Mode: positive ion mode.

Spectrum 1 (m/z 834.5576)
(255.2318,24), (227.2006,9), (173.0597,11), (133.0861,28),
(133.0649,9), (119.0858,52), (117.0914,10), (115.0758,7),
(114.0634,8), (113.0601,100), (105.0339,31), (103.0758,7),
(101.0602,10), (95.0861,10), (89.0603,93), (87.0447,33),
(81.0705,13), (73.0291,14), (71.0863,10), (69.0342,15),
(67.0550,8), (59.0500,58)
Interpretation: Fragments with one fitting formula: 89.0603 C4H9O2+, 87.0447 C4H7O2+, 81.0705 C6H9+, 73.0291 C3H5O2+, 71.0863 C5H11+, 67.0550 C5H7+, 59.0500 C3H7O+. Formula: undetermined. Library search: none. Retention 1882 s.

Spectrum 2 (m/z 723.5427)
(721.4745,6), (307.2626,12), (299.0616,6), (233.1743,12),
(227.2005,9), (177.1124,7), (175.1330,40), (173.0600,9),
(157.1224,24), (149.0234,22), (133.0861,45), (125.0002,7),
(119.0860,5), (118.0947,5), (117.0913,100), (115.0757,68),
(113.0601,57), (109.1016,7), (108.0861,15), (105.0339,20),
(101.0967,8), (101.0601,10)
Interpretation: Candidate ion formulas, none certain: C42H75O9+ (score 0.31, explains 87%). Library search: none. Retention 1877 s.

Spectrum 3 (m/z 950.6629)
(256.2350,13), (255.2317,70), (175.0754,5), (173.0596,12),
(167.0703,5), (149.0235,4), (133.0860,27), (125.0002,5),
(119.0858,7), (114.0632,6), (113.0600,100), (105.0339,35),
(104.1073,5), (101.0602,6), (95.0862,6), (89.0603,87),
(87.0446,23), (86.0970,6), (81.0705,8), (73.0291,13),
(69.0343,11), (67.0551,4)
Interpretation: Fragments with one fitting formula: 89.0603 C4H9O2+, 87.0446 C4H7O2+, 86.0970 C5H12N+, 81.0705 C6H9+, 73.0291 C3H5O2+. Formula: undetermined. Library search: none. Retention 1880 s.

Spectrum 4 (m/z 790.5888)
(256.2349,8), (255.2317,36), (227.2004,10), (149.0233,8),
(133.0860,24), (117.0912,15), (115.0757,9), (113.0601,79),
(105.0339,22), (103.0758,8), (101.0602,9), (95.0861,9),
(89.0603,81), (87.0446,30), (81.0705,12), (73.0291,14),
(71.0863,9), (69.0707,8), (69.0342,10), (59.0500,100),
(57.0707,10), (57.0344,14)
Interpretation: Best ion formula, uncertain: C39H84NO14+. The call may need more than this one scan. (p = 0.55). Retention 1893 s.
Assigned peaks: 57.0344 C3H5O+; 57.0707 C4H9+; 59.0500 C3H7O+; 69.0342 C4H5O+; 69.0707 C5H9+; 71.0863 C5H11+; 73.0291 C3H5O2+; 81.0705 C6H9+; 87.0446 C4H7O2+; 89.0603 C4H9O2+; 95.0861 C7H11+; 101.0602 C5H9O2+; 103.0758 C5H11O2+; 105.0339 C7H5O+; 113.0601 C6H9O2+; 115.0757 C6H11O2+; 117.0912 C6H13O2+; 227.2004 C14H27O2+; 255.2317 C16H31O2+
Possible structures for C39H80O14 [M+NH4]+ (probability): CCCCCCCCCCCCCOCCOCCOCCOCCOCCOCCOCCOCCOCCOCCOCCOCCOCCO: 0.14; CC(C)CCCCCCCCCCOCCOCCOCCOCCOCCOCCOCCOCCOCCOCCOCCOCCOCCO: 0.03; something else: 0.83

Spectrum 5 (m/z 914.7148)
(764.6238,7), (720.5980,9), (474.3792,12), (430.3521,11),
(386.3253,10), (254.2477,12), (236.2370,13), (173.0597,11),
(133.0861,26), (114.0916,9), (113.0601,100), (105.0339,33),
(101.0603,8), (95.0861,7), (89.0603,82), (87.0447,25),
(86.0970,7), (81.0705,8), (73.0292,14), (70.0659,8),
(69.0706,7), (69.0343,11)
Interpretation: Fragments with one fitting formula: 89.0603 C4H9O2+, 87.0447 C4H7O2+, 86.0970 C5H12N+, 81.0705 C6H9+, 73.0292 C3H5O2+, 70.0659 C4H8N+, 69.0706 C5H9+. Formula: undetermined. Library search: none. Retention 1889 s.

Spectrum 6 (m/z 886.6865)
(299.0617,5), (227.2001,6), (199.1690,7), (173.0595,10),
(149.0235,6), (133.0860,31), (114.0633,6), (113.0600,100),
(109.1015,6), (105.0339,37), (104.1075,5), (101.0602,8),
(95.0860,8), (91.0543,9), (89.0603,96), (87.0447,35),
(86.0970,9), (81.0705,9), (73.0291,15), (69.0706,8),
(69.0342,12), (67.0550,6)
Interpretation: Fragments with one fitting formula: 104.1075 C5H14NO+, 89.0603 C4H9O2+, 87.0447 C4H7O2+, 86.0970 C5H12N+, 81.0705 C6H9+, 73.0291 C3H5O2+, 69.0706 C5H9+, 67.0550 C5H7+. Formula: undetermined. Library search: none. Retention 1896 s.

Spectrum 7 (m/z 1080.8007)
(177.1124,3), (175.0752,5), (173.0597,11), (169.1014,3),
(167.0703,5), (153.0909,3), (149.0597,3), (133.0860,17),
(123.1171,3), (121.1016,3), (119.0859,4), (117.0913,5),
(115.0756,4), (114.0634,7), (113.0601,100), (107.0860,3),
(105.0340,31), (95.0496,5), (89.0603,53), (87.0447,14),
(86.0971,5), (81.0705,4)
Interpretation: Fragments with one fitting formula: 89.0603 C4H9O2+, 87.0447 C4H7O2+, 86.0971 C5H12N+. Formula: undetermined. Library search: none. Retention 1877 s.

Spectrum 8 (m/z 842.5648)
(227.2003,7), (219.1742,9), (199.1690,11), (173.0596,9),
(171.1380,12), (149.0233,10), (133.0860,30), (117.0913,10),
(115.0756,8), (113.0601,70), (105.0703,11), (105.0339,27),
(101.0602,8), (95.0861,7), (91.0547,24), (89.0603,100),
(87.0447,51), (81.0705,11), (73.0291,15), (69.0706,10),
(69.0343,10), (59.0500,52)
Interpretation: Fragments with one fitting formula: 89.0603 C4H9O2+, 87.0447 C4H7O2+, 81.0705 C6H9+, 73.0291 C3H5O2+, 69.0706 C5H9+, 59.0500 C3H7O+. Formula: undetermined. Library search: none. Retention 1896 s.

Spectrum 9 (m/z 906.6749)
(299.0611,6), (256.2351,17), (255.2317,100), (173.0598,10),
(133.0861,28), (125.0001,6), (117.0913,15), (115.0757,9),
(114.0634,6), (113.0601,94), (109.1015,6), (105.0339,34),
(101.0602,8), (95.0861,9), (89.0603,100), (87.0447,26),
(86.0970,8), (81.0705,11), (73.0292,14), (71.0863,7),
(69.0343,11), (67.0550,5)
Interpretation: Fragments with one fitting formula: 89.0603 C4H9O2+, 87.0447 C4H7O2+, 86.0970 C5H12N+, 81.0705 C6H9+, 73.0292 C3H5O2+, 71.0863 C5H11+, 67.0550 C5H7+. Formula: undetermined. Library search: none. Retention 1895 s.

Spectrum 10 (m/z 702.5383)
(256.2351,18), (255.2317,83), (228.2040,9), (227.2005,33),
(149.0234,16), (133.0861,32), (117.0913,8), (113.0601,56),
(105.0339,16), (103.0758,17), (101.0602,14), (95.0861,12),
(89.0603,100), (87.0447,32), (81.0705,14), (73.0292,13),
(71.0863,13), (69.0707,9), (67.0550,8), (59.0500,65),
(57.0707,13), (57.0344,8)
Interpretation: Best ion formula, uncertain: C35H76NO12+. The call may need more than this one scan. (p = 0.54). Retention 1891 s.
Assigned peaks: 57.0344 C3H5O+; 57.0707 C4H9+; 59.0500 C3H7O+; 67.0550 C5H7+; 69.0707 C5H9+; 71.0863 C5H11+; 73.0292 C3H5O2+; 81.0705 C6H9+; 87.0447 C4H7O2+; 89.0603 C4H9O2+; 95.0861 C7H11+; 101.0602 C5H9O2+; 103.0758 C5H11O2+; 105.0339 C7H5O+; 113.0601 C6H9O2+; 117.0913 C6H13O2+; 227.2005 C14H27O2+; 255.2317 C16H31O2+

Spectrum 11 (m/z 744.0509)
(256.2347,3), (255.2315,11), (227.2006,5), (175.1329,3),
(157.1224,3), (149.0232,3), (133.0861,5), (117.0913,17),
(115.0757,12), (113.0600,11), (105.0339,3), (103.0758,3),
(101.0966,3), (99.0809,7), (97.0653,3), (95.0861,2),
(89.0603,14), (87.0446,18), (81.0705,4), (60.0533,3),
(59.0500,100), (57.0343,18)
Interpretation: Fragments with one fitting formula: 89.0603 C4H9O2+, 87.0446 C4H7O2+, 59.0500 C3H7O+, 57.0343 C3H5O+. Formula: undetermined. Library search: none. Retention 1887 s.

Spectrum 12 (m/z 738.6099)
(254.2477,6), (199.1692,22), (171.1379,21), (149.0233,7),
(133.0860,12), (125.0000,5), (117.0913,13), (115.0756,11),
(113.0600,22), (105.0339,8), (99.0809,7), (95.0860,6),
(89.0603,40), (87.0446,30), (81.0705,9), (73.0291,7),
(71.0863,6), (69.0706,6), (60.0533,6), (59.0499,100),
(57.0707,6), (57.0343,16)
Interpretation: Fragments with one fitting formula: 89.0603 C4H9O2+, 87.0446 C4H7O2+, 81.0705 C6H9+, 73.0291 C3H5O2+, 71.0863 C5H11+, 69.0706 C5H9+, 59.0499 C3H7O+, 57.0707 C4H9+, 57.0343 C3H5O+. Candidate ion formulas, none certain: C40H84NO10+ (score 0.39, explains 97%). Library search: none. Retention 1890 s.

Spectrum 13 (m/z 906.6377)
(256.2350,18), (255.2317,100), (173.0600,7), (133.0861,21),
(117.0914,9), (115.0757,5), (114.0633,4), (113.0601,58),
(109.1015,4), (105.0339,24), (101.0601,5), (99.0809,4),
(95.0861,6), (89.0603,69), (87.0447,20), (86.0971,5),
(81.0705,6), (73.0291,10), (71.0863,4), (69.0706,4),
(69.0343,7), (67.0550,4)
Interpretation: [M+NH4]+ of C44H88O17; a weak lead is CCCCCCCCCCCCCC(=O)OCCOCCOCCOCCOCCOCCOCCOCCOCCOCCOCCOCCOCCOCCOCCO or something close to it. (p = 0.51). Retention 1886 s.
Assigned peaks: 67.0550 C5H7+; 69.0343 C4H5O+; 69.0706 C5H9+; 71.0863 C5H11+; 73.0291 C3H5O2+; 81.0705 C6H9+; 87.0447 C4H7O2+; 89.0603 C4H9O2+; 95.0861 C7H11+; 101.0601 C5H9O2+; 105.0339 C7H5O+; 113.0601 C6H9O2+; 115.0757 C6H11O2+; 117.0914 C6H13O2+; 255.2317 C16H31O2+
Possible structures for C44H88O17 [M+NH4]+ (probability): CCCCCCCCCCCCCC(=O)OCCOCCOCCOCCOCCOCCOCCOCCOCCOCCOCCOCCOCCOCCOCCO: 0.44; something else: 0.56

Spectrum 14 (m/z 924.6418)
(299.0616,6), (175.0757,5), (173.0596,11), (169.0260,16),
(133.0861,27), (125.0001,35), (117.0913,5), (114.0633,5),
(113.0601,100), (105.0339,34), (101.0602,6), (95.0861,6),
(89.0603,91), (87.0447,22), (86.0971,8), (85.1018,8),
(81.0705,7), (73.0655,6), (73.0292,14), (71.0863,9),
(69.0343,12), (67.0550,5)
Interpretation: Ion C44H95NO16P+, likely [M+NH4]+ of C44H91O16P; structure open. (p = 0.74). Retention 1895 s.
Assigned peaks: 67.0550 C5H7+; 69.0343 C4H5O+; 71.0863 C5H11+; 73.0292 C3H5O2+; 73.0655 C4H9O+; 81.0705 C6H9+; 85.1018 C6H13+; 87.0447 C4H7O2+; 89.0603 C4H9O2+; 95.0861 C7H11+; 101.0602 C5H9O2+; 105.0339 C7H5O+; 113.0601 C6H9O2+; 117.0913 C6H13O2+; 125.0001 C2H6O4P+; 169.0260 C4H10O5P+; 175.0757 C11H11O2+
Possible structures for C44H91O16P [M+NH4]+ (probability): CCCCCCCCCCOCCOCCOCCOCCOCCOCCOP(=O)(O)OCCOCCOCCOCCOCCOCCOCCCCCCCCCC: 0.37; something else: 0.63

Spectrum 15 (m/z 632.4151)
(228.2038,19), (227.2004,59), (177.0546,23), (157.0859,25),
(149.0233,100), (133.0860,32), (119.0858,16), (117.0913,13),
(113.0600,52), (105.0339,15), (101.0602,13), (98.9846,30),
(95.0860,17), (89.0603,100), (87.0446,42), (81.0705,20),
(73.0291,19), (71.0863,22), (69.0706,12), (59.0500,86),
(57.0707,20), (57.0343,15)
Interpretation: Fragments with one fitting formula: 89.0603 C4H9O2+, 87.0446 C4H7O2+, 81.0705 C6H9+, 73.0291 C3H5O2+, 71.0863 C5H11+, 69.0706 C5H9+, 59.0500 C3H7O+, 57.0707 C4H9+, 57.0343 C3H5O+. Candidate ion formulas, none certain: C36H58NO8+ (score 0.19, explains 91%). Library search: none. Retention 1889 s.

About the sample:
Source: Theonella swinhoei
Instrument: Q Exactive
Strain: yellow chemotype
Study: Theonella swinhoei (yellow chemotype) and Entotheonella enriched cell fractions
